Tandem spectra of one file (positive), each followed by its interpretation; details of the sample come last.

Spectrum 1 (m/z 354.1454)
55.0548 (6, C4H7+), 70.0654 (17, C4H8N+), 72.0812 (38, C4H10N+), 84.0811 (27, C5H10N+), 86.0966 (55, C5H12N+), 110.0715 (14, C5H8N3+), 120.0812 (25, C8H10N+), 122.0601 (4), 128.0321 (4), 129.1024 (13, C6H13N2O+), 130.0654 (63, C9H8N+), 130.0864 (5, C6H12NO2+), 134.0600 (16, C8H8NO+), 136.0761 (24, C8H10NO+), 147.1131 (4), 150.0553 (100, C8H8NO2+), 152.0709 (87, C8H10NO2+), 154.0851 (4), 159.0920 (18, C10H11N2+), 163.0868 (49, C9H11N2O+), 181.0972 (19, C9H13N2O2+), 188.0706 (5, C11H10NO2+), 207.0768 (26, C10H11N2O3+), 225.0879 (60, C10H13N2O4+), 241.1161 (5), 249.1017 (19, C16H13N2O+), 263.1184 (5, C17H15N2O+ loss of C2H5NO3), 267.1138 (16, C16H15N2O2+ loss of C3H5NO2), 275.1178 (38, C18H15N2O+ loss of CH5NO3), 280.1208 (6), 281.1285 (58, C17H17N2O2+ loss of C2H3NO2), 282.1326 (6), 292.1434 (21, C18H18N3O+ loss of CH2O3), 293.1271 (25), 310.1547 (27, C18H20N3O2+ loss of CO2), 354.1461 (21, C19H20N3O4+ precursor)
Best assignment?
Likely formula C19H19N3O4 ([M+H]+, ion C19H20N3O4+). Elutes at 2.5 min.
Candidates for C19H19N3O4 [M+H]+, with the chance of each: Cc1ncc(CO)c(C2NC(C(=O)O)Cc3c2[nH]c2ccccc32)c1O 46% | Cc1ncc(CO)c(C=NC(Cc2c[nH]c3ccccc23)C(=O)O)c1O 9% | O=C(O)C1=CC(=CC=NC(Cc2c[nH]c3ccccc23)C(=O)O)CCN1 3% | other 42%

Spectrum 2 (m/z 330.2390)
55.0547 (4, C4H7+), 70.0655 (9, C4H8N+), 72.0812 (100, C4H10N+), 73.0845 (2), 84.0444 (2), 84.0810 (9, C5H10N+), 86.0966 (32, C5H12N+), 102.0551 (1), 109.0643 (1), 110.0714 (5, C5H8N3+), 116.0711 (1), 120.0811 (4, C8H10N+), 123.0439 (1), 129.1022 (5, C6H13N2O+), 130.0868 (1), 132.1019 (2), 136.0757 (4, C8H10NO+), 147.1131 (2), 149.0603 (1), 157.1347 (1), 171.1495 (59, C9H19N2O+), 172.1528 (3), 175.1198 (1), 185.1654 (11, C10H21N2O+), 199.1442 (21, C10H19N2O2+), 213.1601 (4, C11H21N2O2+), 231.1706 (7, C11H23N2O3+ loss of C5H9NO), 256.8675 (1), 267.1098 (1), 268.0979 (1)
Identity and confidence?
Likely formula C16H31N3O4 ([M+H]+, ion C16H32N3O4+). Elutes at 2.5 min.
Candidates for C16H31N3O4 [M+H]+, with the chance of each: Val-Val-Leu, CC(C)CC(NC(=O)C(NC(=O)C(N)C(C)C)C(C)C)C(=O)O 29% | Val-Val-Ile, CCC(C)C(NC(=O)C(NC(=O)C(N)C(C)C)C(C)C)C(=O)O 18% | other 53%

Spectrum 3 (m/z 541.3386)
70.0656 (20, C4H8N+), 72.0811 (23, C4H10N+), 74.0603 (2), 84.0447 (3), 84.0810 (17, C5H10N+), 86.0965 (18, C5H12N+), 98.0966 (8, C6H12N+), 100.0755 (3), 102.0552 (3), 107.0492 (4), 110.0719 (7, C5H8N3+), 112.1122 (37, C7H14N+), 116.0711 (3), 120.0808 (7, C8H10N+), 129.1021 (8, C6H13N2O+), 129.1390 (28, C7H17N2+), 136.0758 (8, C8H10NO+), 151.0757 (11, C9H11O2+), 155.1185 (10, C8H15N2O+), 163.0763 (2), 191.0706 (100, C11H11O3+), 192.0741 (4), 201.1233 (3), 202.8999 (2), 206.1177 (7, C12H16NO2+), 247.1440 (4, C14H19N2O2+), 248.1281 (17, C14H18NO3+), 277.1914 (3), 303.1698 (3), 319.2026 (2), 360.2293 (3), 362.2461 (9), 377.2559 (11, C20H33N4O3+), 393.2875 (2), 429.3717 (2), 541.3402 (58, C30H45N4O5+ precursor)
Best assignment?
Likely formula C30H44N4O5 ([M+H]+, ion C30H45N4O5+). Elutes at 2.5 min.

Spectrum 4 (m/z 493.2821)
70.0655 (31, C4H8N+), 72.0811 (29, C4H10N+), 84.0809 (21, C5H10N+), 86.0966 (29, C5H12N+), 98.0966 (21, C6H12N+), 100.0756 (11, C5H10NO+), 110.0715 (13, C5H8N3+), 112.1123 (22, C7H14N+), 113.0709 (3, C5H9N2O+), 116.0708 (4, C5H10NO2+), 119.0495 (11, C8H7O+), 120.0574 (8, C8H8O+•), 120.0809 (11, C8H10N+), 129.1024 (11, C6H13N2O+), 129.1386 (15, C7H17N2+), 136.0759 (10, C8H10NO+), 143.1183 (3, C7H15N2O+), 155.1181 (39, C8H15N2O+), 169.1338 (5, C9H17N2O+), 187.1448 (4, C9H19N2O2+), 198.1608 (12, C10H20N3O+), 212.1760 (10, C11H22N3O+), 214.1920 (9, C11H24N3O+), 229.2030 (13, C11H25N4O+), 240.1723 (3), 251.0705 (27, C16H11O3+), 253.0871 (3, C16H13O3+), 265.0862 (50, C17H13O3+), 266.0904 (4), 322.1438 (7, C20H20NO3+), 348.1230 (3, C21H18NO4+), 348.1619 (3), 450.2404 (4, C26H32N3O4+ loss of C2H5N), 464.2568 (11, C27H34N3O4+ loss of CH3N), 476.2576 (5), 493.2823 (100, C28H37N4O4+ precursor)
Identity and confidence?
Tentative composition C28H37N4O4+. Elutes at 2.6 min.
Candidates for C28H36N4O4 [M+H]+, with the chance of each: O=C1C2c3cc(ccc3OC2c2ccc(O)cc2)C2CC(O)=NCCCN1CCCCNCCCN2 21% | other 79%

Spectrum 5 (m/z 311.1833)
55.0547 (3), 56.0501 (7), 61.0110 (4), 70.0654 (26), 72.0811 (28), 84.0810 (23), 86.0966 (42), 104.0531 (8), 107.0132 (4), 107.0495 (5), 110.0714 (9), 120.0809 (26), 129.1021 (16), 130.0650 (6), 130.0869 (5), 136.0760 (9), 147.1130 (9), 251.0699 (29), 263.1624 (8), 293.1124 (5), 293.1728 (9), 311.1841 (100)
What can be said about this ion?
Losses from the precursor: H2O to 293.1728. Fragments with one fitting formula: 147.1130 C6H15N2O2+, 136.0760 C8H10NO+, 130.0869 C6H12NO2+, 130.0650 C9H8N+, 120.0809 C8H10N+, 110.0714 C5H8N3+, 107.0495 C7H7O+, 86.0966 C5H12N+, 84.0810 C5H10N+, 72.0811 C4H10N+, 70.0654 C4H8N+, 56.0501 C3H6N+, 55.0547 C4H7+. Possible markers: 136.0760 (tyrosine immonium), 120.0809 (phenylalanine immonium), 110.0714 (histidine immonium). Formula: undetermined. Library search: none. Elutes at 2.6 min.

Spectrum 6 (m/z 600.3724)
70.0655 (40, C4H8N+), 72.0812 (100, C4H10N+), 84.0448 (7, C4H6NO+), 84.0813 (6, C5H10N+), 86.0966 (32, C5H12N+), 104.0708 (7, C4H10NO2+), 129.1025 (20, C6H13N2O+), 136.0761 (8, C8H10NO+), 143.1185 (6, C7H15N2O+), 157.0972 (7, C7H13N2O2+), 171.1492 (36, C9H19N2O+), 175.1077 (21, C7H15N2O3+), 183.1128 (8, C9H15N2O2+), 197.1287 (4, C10H17N2O2+), 199.1445 (26, C10H19N2O2+), 213.1239 (6, C10H17N2O3+), 225.1954 (6), 228.1347 (37, C10H18N3O3+), 253.1921 (5, C14H25N2O2+), 273.7893 (5), 299.1737 (10), 299.2079 (8, C14H27N4O3+), 316.1845 (5, C9H26N5O7+), 327.2031 (34), 357.1886 (5, C14H25N6O5+), 398.2371 (7, C13H32N7O7+), 426.2717 (6, C20H36N5O5+), 472.1358 (5)
Best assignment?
Likely formula C27H49N7O8 ([M+H]+, ion C27H50N7O8+). Elutes at 2.6 min.

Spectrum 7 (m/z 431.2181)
56.0500 (1), 70.0655 (11, C4H8N+), 72.0812 (14, C4H10N+), 84.0446 (5, C4H6NO+), 84.0810 (7, C5H10N+), 86.0966 (40, C5H12N+), 87.1001 (2), 89.0599 (15), 102.0549 (2), 104.0527 (2), 110.0715 (9), 115.0866 (1), 116.0710 (3), 120.0808 (2), 121.0650 (4), 129.1025 (5, C6H13N2O+), 130.0865 (4, C6H12NO2+), 132.1024 (1), 133.0865 (11), 136.0760 (5, C8H10NO+), 137.0598 (6, C8H9O2+), 143.1183 (3), 145.0287 (23, C9H5O2+), 147.1123 (1), 149.0601 (42, C9H9O2+), 150.0634 (2), 159.0924 (2), 167.0708 (26, C9H11O3+), 168.0750 (1), 171.1135 (1), 177.0549 (100, C10H9O3+), 177.1119 (3), 178.0585 (4), 201.1236 (2), 343.1188 (4, C19H19O6+ loss of C4H12N2), 415.2512 (2)
What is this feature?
Tentative composition C23H31N2O6+. This spectrum alone may not be enough to confirm it. Elutes at 2.6 min.
Candidates for C23H30N2O6 [M+H]+, with the chance of each: COc1cc(CCC(=O)NCCCCNC(=O)CCc2ccc(O)c(O)c2)ccc1O (in silico) 11% | other 89%

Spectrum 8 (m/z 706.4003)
51.0448 (5), 70.0653 (7, C4H8N+), 72.0812 (87, C4H10N+), 74.0605 (9, C3H8NO+), 86.0966 (52, C5H12N+), 110.0716 (8, C5H8N3+), 116.0706 (6, C5H10NO2+), 127.1695 (6), 159.1131 (100, C7H15N2O2+), 171.0769 (27, C7H11N2O3+), 173.1285 (9, C8H17N2O2+), 187.1081 (75, C8H15N2O3+), 201.1234 (11, C9H17N2O3+), 215.1398 (10, C10H19N2O3+), 256.1293 (22, C11H18N3O4+), 270.1455 (23), 314.2051 (8, C10H28N5O6+), 339.1673 (31, C15H23N4O5+), 357.1773 (27), 417.1981 (7), 438.2365 (7), 456.2492 (29), 471.3866 (8), 521.8535 (7)
What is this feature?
Tentative composition C30H56N7O12+. This scan alone may not settle the call. Elutes at 2.6 min.
Candidates for C30H55N7O12 [M+H]+, with the chance of each: CC(C)CC(NC(=O)C(NC(=O)C(CO)NC(=O)C(NC(=O)C(NC(=O)C(N)CO)C(C)C)C(C)O)C(C)C)C(=O)NC(C(=O)O)C(C)O (in silico) 11% | other 89%

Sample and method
Sample origin: Mus musculus
Acquired on: Q Exactive
Study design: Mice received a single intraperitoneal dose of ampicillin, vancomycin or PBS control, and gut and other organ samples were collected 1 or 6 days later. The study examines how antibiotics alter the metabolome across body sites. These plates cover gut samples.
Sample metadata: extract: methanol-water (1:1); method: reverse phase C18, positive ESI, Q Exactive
Study: ABX 3D Mouse Plates 1-16
